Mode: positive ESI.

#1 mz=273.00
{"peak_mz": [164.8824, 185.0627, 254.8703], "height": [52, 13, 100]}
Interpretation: Likely inorganic or metal-containing ion. A better scan would help confirm this. Eluted at 21 s.

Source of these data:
Acquired on: ABI Sciex 5600 TripleTOF
Run type: standard
Sample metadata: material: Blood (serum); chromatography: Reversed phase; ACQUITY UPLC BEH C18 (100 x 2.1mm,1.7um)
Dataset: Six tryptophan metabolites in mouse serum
